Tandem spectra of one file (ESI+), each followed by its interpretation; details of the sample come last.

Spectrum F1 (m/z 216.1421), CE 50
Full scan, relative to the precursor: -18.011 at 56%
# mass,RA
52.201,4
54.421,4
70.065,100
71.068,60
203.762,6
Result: [M+H]+ of C10H18N2O3; probably H-Pro-Val-OH, CC(C)C(NC(=O)C1CCCN1)C(=O)O or a near isomer. Likely class: Carboxylic acids and derivatives. The selected precursor is its M+1 isotope peak. (p = 0.73). tR 447 s.

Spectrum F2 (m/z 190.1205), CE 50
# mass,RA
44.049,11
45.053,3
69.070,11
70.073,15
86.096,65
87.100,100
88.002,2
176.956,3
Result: Small ions: 86.096 C5H12N+, 69.070 C5H9+, 44.049 C2H6N+. Commonly read as 86.096 (leucine or isoleucine immonium), though other structures fit. The spectrum may be mixed. tR 441 s.

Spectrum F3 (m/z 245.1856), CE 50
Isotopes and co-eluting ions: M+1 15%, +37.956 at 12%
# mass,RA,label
58.065,2,
68.049,1,
69.070,6,C5H9+
70.065,14,C4H8N+
77.107,1,
84.044,18,C4H6NO+
85.048,7,
86.049,5,
86.096,100,C5H12N+
87.100,5,
88.103,2,
120.081,1,
132.066,2,
132.101,3,
133.105,3,
134.106,2,
162.876,1,
177.127,2,
181.098,2,
197.130,2,
Result: [M+H]+ of C12H24N2O3; probably Leucylleucine, CC(C)CC(N)C(=O)NC(CC(C)C)C(=O)O or a near isomer. Likely class: Carboxylic acids and derivatives. (p = 0.79). tR 443 s.
Possible structures for C12H24N2O3 [M+H]+ (probability): Leucylleucine, CC(C)CC(N)C(=O)NC(CC(C)C)C(=O)O 0.22; H-Leu-Ile-OH, CCC(C)C(NC(=O)C(N)CC(C)C)C(=O)O 0.11; H-Ile-Leu-OH, CCC(C)C(N)C(=O)NC(CC(C)C)C(=O)O 0.06; Isoleucylisoleucine, CCC(C)C(N)C(=O)NC(C(=O)O)C(C)CC 0.03; not listed 0.58

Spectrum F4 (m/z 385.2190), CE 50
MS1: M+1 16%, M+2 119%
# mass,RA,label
60.056,13,
70.065,100,C4H8N+
84.080,11,C5H10N+
85.040,33,C3H5N2O+
86.096,21,C5H12N+
95.060,13,C5H7N2+
112.087,16,C5H10N3+
113.035,27,C4H5N2O2+
113.107,36,C6H13N2+
115.087,13,C5H11N2O+
116.071,18,C5H10NO2+
125.071,11,C6H9N2O+
141.102,50,C7H13N2O+
158.093,36,C6H12N3O2+
169.097,36,C8H13N2O2+
175.119,25,C6H15N4O2+
195.076,14,C9H11N2O3+
211.108,54,C10H15N2O3+
385.220,59,precursor
Result: Best ion formula, uncertain: C16H29N6O5+. (p = 0.53). tR 442 s.

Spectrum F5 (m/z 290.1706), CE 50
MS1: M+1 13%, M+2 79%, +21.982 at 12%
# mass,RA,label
53.068,2,
55.054,11,C4H7+
56.049,21,C3H6N+
57.033,3,
58.065,7,C3H8N+
72.081,100,C4H10N+
74.060,58,C3H8NO+
84.044,10,C4H6NO+
84.081,2,
86.096,6,C5H12N+
101.071,24,C4H9N2O+
110.097,9,C7H12N+
128.107,24,C7H14NO+
128.872,2,
129.102,9,C6H13N2O+
155.119,3,
173.128,99,C8H17N2O2+
201.123,3,
262.979,2,
Result: [M+H]+ of C12H23N3O5; a weak lead is Thr-Val-Ala, CC(NC(=O)C(NC(=O)C(N)C(C)O)C(C)C)C(=O)O or something close to it. (p = 0.61). tR 445 s.
Possible structures for C12H23N3O5 [M+H]+ (probability): Thr-Val-Ala, CC(NC(=O)C(NC(=O)C(N)C(C)O)C(C)C)C(=O)O 0.61; not listed 0.39

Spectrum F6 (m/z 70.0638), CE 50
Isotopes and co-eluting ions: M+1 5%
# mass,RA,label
41.039,1,C3H5+ (CH3N lost)
43.054,1,C3H7+ (HCN lost)
68.049,1,
70.065,100,precursor
Result: Best ion formula, uncertain: C4H8N+. (p = 0.88). tR 439 s.

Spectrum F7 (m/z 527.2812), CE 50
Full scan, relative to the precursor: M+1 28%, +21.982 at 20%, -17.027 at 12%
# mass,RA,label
64.049,2,
70.065,100,C4H8N+
71.068,6,
72.081,6,C4H10N+
86.060,5,C4H8NO+
86.096,5,C5H12N+
127.086,28,C6H11N2O+
155.081,15,C7H11N2O2+
169.133,5,C9H17N2O+
183.149,3,
187.108,5,C8H15N2O3+
217.118,10,C9H17N2O4+
227.918,2,
230.158,2,
236.137,3,
246.726,2,
256.128,3,
311.170,2,
328.707,2,
Result: Best ion formula, uncertain: C23H39N6O8+. Likely class: Polypeptides. (p = 0.70). tR 441 s.

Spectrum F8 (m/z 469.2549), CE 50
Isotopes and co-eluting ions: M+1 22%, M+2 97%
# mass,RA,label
60.055,10,
70.065,100,C4H8N+
71.049,7,C4H7O+
88.076,3,
98.060,4,
110.071,2,
112.087,22,C5H10N3+
115.087,3,
120.081,32,C8H10N+
140.082,5,C6H10N3O+
157.108,6,C6H13N4O+
175.119,3,
217.133,5,C13H17N2O+
242.129,2,
244.147,3,
259.155,15,C14H19N4O+
276.181,3,
305.160,9,C15H21N4O3+
313.156,2,
322.187,13,C15H24N5O3+
452.230,4,
469.255,11,precursor
Result: [M+H]+ of C24H32N6O4; probably Arg-Phe-Phe, NC(N)=NCCCC(N)C(=O)NC(Cc1ccccc1)C(=O)NC(Cc1ccccc1)C(=O)O or a near isomer. Likely class: Polypeptides. (p = 0.71). tR 446 s.
Possible structures for C24H32N6O4 [M+H]+ (probability): Arg-Phe-Phe, NC(N)=NCCCC(N)C(=O)NC(Cc1ccccc1)C(=O)NC(Cc1ccccc1)C(=O)O 0.71; not listed 0.29

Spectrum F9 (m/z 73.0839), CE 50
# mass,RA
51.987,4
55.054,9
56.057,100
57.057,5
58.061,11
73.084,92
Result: Composition C4H10N+; not identified further. The selected precursor is its M+1 isotope peak. tR 444 s.

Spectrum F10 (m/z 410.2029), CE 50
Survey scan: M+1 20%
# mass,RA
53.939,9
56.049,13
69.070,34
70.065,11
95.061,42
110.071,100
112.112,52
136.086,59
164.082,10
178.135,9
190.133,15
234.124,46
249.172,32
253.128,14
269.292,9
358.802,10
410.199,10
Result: Formula candidates: C18H28N5O6+ 0.68. The first would be C18H27N5O6 as [M+H]+. Assuming C18H28N5O6+: peaks explained: 249.172 C13H21N4O+, 234.124 C12H16N3O2+, 190.133 C11H16N3+, 164.082 C8H10N3O+, 136.086 C7H10N3+, 112.112 C7H14N+, 110.071 C5H8N3+, 95.061 C5H7N2+, 70.065 C4H8N+, 69.070 C5H9+, 56.049 C3H6N+. tR 442 s.

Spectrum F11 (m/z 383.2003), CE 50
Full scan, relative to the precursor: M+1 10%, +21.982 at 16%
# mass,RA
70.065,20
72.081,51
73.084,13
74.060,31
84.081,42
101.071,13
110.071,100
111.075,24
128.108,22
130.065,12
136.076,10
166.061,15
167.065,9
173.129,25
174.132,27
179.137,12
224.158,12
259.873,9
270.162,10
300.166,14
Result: Likely formula C18H27N3O6 ([M+H]+, ion C18H28N3O6+). The selected precursor is its M+1 isotope peak. (p = 0.93). tR 446 s.

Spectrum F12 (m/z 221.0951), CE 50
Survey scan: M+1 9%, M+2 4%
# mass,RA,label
56.049,61,C3H6N+
60.044,7,C2H6NO+
61.011,34,C2H5S+
74.024,5,C2H4NO2+
74.060,4,C3H8NO+
82.065,7,C5H8N+
84.044,9,C4H6NO+
102.055,16,C4H8NO2+
104.053,74,C4H10NS+
127.086,18,C6H11N2O+ (C2H6O2S lost)
130.050,7,C5H8NO3+ (C3H9NS lost)
133.031,64,C5H9O2S+ (C3H8N2O lost)
150.058,100,C5H12NO2S+ (C3H5NO lost)
Result: [M+H]+ of C8H16N2O3S; probably Alanyl-methionine, CSCCC(NC(=O)C(C)N)C(=O)O or a near isomer. Likely class: Carboxylic acids and derivatives. (p = 0.75). tR 443 s.
Possible structures for C8H16N2O3S [M+H]+ (probability): Alanyl-methionine, CSCCC(NC(=O)C(C)N)C(=O)O 0.75; not listed 0.25

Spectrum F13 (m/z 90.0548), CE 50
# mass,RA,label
44.049,100,C2H6N+ (CH2O2 lost)
51.204,5,
53.289,6,
72.081,7,
Result: Tentatively Alanine, CC(N)C(=O)O (C3H7NO2, [M+H]+). Likely class: Carboxylic acids and derivatives. (p = 0.51). tR 442 s.
Possible structures for C3H7NO2 [M+H]+ (probability): Alanine, CC(N)C(=O)O 0.51; Sarcosine, CNCC(=O)O 0.13; not listed 0.36

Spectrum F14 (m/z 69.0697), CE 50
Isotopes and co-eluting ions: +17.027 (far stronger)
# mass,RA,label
41.038,100,C3H5+ (C2H4 lost)
45.757,4,
57.613,5,
69.070,16,precursor
Result: Composition C5H9+; not identified further. This scan alone may not settle the call. (p = 0.93). tR 439 s.

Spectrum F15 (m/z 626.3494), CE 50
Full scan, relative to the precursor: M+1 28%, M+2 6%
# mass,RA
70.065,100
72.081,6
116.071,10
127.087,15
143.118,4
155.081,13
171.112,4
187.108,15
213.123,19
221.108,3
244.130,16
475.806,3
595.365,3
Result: Small ions: 155.081 C7H11N2O2+, 127.087 C6H11N2O+, 116.071 C5H10NO2+, 72.081 C4H10N+, 70.065 C4H8N+. Commonly read as 70.065 (proline immonium), though other structures fit. tR 438 s.

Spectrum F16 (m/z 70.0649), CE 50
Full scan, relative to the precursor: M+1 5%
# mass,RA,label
41.039,1,C3H5+ (CH3N lost)
43.054,1,C3H7+ (HCN lost)
68.049,1,
70.065,100,precursor
Result: Composition C4H8N+; not identified further. Possibly formed in the source. (p = 0.99). tR 444 s.

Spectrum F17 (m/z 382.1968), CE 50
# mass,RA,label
56.049,2,
72.081,9,C4H10N+
74.060,4,
81.045,1,
83.060,6,C4H7N2+
86.096,10,C5H12N+
93.045,4,C5H5N2+
95.060,4,C5H7N2+
101.071,3,
110.071,100,C5H8N3+
128.107,2,
136.075,1,
138.066,3,
156.076,5,C6H10N3O2+
166.061,14,C7H8N3O2+
173.128,11,C8H17N2O2+
178.134,12,C10H16N3+
190.134,2,
223.155,12,
234.124,9,C12H16N3O2+
251.150,17,C14H21NO3+•
269.161,14,
Result: [M+H]+ of C18H27N3O6; a weak lead is Thr-Val-Tyr, CC(C)C(NC(=O)C(N)C(C)O)C(=O)NC(Cc1ccc(O)cc1)C(=O)O or something close to it. (p = 0.52) The spectrum may be mixed. tR 443 s.
Possible structures for C18H27N3O6 [M+H]+ (probability): Thr-Val-Tyr, CC(C)C(NC(=O)C(N)C(C)O)C(=O)NC(Cc1ccc(O)cc1)C(=O)O 0.36; not listed 0.64

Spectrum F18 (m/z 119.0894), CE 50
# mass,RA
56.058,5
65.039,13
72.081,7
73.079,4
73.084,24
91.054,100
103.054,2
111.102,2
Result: Losses from the precursor: CH2O2 to 73.084. tR 446 s.

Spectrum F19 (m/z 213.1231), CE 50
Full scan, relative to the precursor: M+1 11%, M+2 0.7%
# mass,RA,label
70.065,100,C4H8N+
116.071,11,C5H10NO2+ (C5H7NO lost)
213.123,5,precursor
Result: [M+H]+ of C10H16N2O3; a weak lead is Pro-Pro, O=C(O)C1CCCN1C(=O)C1CCCN1 or something close to it. Likely class: Carboxylic acids and derivatives. (p = 0.60). tR 442 s.
Possible structures for C10H16N2O3 [M+H]+ (probability): Pro-Pro, O=C(O)C1CCCN1C(=O)C1CCCN1 0.60; not listed 0.40

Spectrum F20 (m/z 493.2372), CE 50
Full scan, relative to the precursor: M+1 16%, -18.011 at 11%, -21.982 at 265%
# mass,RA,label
70.065,17,C4H8N+
84.081,14,C5H10N+
173.182,10,
288.266,9,
313.843,9,
325.149,29,
422.201,61,C17H29N5NaO6+ (C3H5NO lost)
493.236,100,precursor
Result: Best ion formula, uncertain: C20H34N6NaO7+. (p = 0.75). tR 447 s.

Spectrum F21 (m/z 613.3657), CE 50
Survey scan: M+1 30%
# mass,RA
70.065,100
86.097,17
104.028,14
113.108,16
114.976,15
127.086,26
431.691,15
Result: Small ions: 127.086 C6H11N2O+, 113.108 C6H13N2+, 86.097 C5H12N+, 70.065 C4H8N+. Commonly read as 86.097 (leucine or isoleucine immonium), 70.065 (proline immonium), though other structures fit. tR 440 s.

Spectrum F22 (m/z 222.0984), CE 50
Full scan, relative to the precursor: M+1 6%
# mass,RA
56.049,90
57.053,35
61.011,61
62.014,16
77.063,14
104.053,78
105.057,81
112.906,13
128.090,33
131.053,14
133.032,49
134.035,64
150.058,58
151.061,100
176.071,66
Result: Composition C8H17N2O3S+; not identified further. Likely class: Carboxylic acids and derivatives. The selected precursor is its M+1 isotope peak. (p = 0.98). tR 441 s.

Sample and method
Species: Escherichia coli
MS platform: Thermo Orbitrap Exploris 240
Sample metadata: time: 4 h; strain: clinical isolate; material: culture supernatant; dose: 4x MIC
Study: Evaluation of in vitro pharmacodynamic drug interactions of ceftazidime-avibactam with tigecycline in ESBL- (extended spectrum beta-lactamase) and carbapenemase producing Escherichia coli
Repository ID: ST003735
